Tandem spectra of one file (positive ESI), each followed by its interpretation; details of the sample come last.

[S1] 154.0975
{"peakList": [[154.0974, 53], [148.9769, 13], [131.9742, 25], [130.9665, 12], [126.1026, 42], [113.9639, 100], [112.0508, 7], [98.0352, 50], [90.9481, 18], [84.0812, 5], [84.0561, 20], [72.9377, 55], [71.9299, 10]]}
Small ions: 126.1026 C6H12N3+, 112.0508 C4H6N3O+, 98.0352 C3H4N3O+, 84.0812 C5H10N+, 84.0561 C3H6N3+. RT 3.4 min.

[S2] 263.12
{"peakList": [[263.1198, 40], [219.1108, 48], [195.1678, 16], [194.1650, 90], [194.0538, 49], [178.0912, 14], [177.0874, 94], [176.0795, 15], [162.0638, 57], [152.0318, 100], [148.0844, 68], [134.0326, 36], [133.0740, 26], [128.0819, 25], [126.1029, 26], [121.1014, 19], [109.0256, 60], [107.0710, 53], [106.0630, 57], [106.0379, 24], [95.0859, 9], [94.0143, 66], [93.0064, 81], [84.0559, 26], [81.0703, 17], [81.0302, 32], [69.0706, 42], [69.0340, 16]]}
Small ions: 121.1014 C9H13+, 95.0859 C7H11+, 81.0703 C6H9+, 69.0706 C5H9+, 69.0340 C4H5O+. RT 3.4 min.

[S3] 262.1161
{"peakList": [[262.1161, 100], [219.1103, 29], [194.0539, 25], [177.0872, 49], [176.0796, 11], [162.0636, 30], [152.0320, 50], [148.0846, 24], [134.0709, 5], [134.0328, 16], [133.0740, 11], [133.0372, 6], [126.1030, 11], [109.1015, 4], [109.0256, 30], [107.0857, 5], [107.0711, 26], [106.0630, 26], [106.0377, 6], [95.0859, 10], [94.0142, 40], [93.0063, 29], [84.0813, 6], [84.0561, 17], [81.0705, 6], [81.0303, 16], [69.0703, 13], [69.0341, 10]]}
Small ions: 126.1030 C6H12N3+, 109.1015 C8H13+, 107.0857 C8H11+, 95.0859 C7H11+, 84.0813 C5H10N+, 84.0561 C3H6N3+, 81.0705 C6H9+, 69.0703 C5H9+, 69.0341 C4H5O+. RT 3.4 min.

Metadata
Organism or sample type: Euphorbiaceae
Instrument: Q-Exactive Plus
Preparation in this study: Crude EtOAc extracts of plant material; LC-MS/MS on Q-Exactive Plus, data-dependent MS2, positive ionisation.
Material: plant crude extract
Extract: ethyl acetate
Setting: New Caledonia
Method: Q-Exactive Plus, ddMS2, positive mode
Title: New Caledonian Euphorbiaceae part2
Repository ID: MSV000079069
